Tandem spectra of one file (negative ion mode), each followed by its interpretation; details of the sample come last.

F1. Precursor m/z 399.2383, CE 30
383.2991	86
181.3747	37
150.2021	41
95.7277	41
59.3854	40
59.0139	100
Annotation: Best ion formula, uncertain: C21H35O7-. Some main peaks are unassigned, so the spectrum may be mixed. The spectrum may be mixed. Eluted at 1203 s.

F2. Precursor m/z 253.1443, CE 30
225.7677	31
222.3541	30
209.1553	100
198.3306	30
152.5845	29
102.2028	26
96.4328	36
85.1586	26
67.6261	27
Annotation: Losses from the precursor: CO2 to 209.1553. Composition C14H21O4-; not identified further. This scan alone may not settle the call. The spectrum may be mixed. Eluted at 1204 s.

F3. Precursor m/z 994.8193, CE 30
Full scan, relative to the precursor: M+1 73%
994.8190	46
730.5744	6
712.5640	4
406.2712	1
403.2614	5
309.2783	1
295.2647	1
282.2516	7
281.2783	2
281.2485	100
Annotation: Fragment formulas: 730.5744 C41H81NO7P-, 281.2485 C18H33O2-. Ion C59H113NO8P-, likely [M-H]- of C59H114NO8P; structure open. Likely class: Glycerophospholipids. Eluted at 1203 s.
Ranked candidates for C59H114NO8P [M-H]-: CCCCCCCCC=CCCCCCCCC(=O)OC(COC=CCCCCCCCCCCCCCCCC)COP(=O)(O)OCCNC(=O)CCCCCCCCCCCCCCCCC, p=0.27; none of these, p=0.73

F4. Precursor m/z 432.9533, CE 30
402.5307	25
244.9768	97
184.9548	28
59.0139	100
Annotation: Reads as inorganic or metal-containing ion. The spectrum may be mixed. Eluted at 1204 s.

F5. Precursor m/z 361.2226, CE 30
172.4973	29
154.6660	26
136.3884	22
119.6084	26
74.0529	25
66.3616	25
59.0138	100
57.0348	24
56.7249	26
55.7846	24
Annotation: Fragment formulas: 59.0138 C2H3O2-, 57.0348 C3H5O-. Composition C18H33O7-; not identified further. Some main peaks are unassigned, so the spectrum may be mixed. The spectrum may be mixed. Eluted at 1203 s.

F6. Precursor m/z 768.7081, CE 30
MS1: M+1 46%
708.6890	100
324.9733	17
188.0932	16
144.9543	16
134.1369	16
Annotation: Losses from the precursor: C2H4O2 to 708.6890. Assigned ions: 708.6890 C45H90NO4-, 188.0932 C8H14NO4-. Likely the lipid Cer 45:0;O3 (C45H91NO4, [M+CH3COO]-). Eluted at 1204 s.

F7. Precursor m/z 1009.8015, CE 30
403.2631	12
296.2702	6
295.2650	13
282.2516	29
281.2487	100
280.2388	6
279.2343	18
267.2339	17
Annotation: Tentatively CCCCCC=CCC=CCCCCCCCC(=O)OCC(COP(=O)(O)OCCNC(=O)CCCCC)OC(=O)CCCCCCCCCCCCCCCCCCCCCCCCCCCCC or a related isomer (C59H112NO9P, [M-H]-). Likely class: Glycerophospholipids. What was isolated is the M+1 isotope of that ion. The spectrum may be mixed. Eluted at 1204 s.

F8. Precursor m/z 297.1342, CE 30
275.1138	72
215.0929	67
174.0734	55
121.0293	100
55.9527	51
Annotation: Best ion formula, uncertain: C15H21O6-. This scan alone may not settle the call. The spectrum may be mixed. Eluted at 1204 s.

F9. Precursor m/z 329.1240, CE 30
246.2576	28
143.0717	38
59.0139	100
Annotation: Assigned ions: 143.0717 C7H11O3-, 59.0139 C2H3O2-. Best ion formula, uncertain: C15H21O8-. The spectrum may be mixed. Eluted at 1203 s.

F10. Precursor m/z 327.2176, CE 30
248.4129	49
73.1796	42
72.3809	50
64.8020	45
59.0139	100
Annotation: Composition C18H31O5-; not identified further. This ion alone may not settle the call. Some main peaks are unassigned, so the spectrum may be mixed. The spectrum may be mixed. Eluted at 1203 s.

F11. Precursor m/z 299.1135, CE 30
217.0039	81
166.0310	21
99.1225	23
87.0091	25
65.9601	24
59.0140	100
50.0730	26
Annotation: Best ion formula, uncertain: C14H19O7-. This scan alone may not settle the call. The spectrum may be mixed. Eluted at 1204 s.

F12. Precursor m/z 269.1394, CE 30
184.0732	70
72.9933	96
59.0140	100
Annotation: Best ion formula, uncertain: C14H21O5-. This scan alone may not settle the call. The spectrum may be mixed. Eluted at 1204 s.

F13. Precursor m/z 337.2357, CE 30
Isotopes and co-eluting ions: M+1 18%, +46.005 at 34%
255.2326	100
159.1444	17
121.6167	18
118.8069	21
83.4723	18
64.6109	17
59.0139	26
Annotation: Best ion formula, uncertain: C18H34NaO4-. This ion alone may not settle the call. Eluted at 1204 s.

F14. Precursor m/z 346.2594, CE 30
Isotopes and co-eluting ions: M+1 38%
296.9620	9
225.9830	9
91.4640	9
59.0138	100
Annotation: Composition C18H36NO5-; not identified further. Eluted at 1204 s.

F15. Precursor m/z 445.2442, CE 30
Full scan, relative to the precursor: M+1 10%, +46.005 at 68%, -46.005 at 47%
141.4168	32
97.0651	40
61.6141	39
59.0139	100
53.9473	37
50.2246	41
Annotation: Best ion formula, uncertain: C22H37O9-. This ion alone may not settle the call. Some main peaks are unassigned, so the spectrum may be mixed. Eluted at 1204 s.

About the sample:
Sample origin: Caenorhabditis elegans
MS platform: Thermo Orbitrap ID-X Tribrid
Sample metadata: method: negative mode lipidomics, C18; material: whole worms (day 1 adults); medium: NGM plates with OP50, 51 mM NaCl; genotype: osm-8(dr170) mutant; time: day 1 adult; chromatography: Reversed phase; Thermo Accucore Vanquish C18+ UHPLC (100 x 2.1mm, 1.5um)
Study: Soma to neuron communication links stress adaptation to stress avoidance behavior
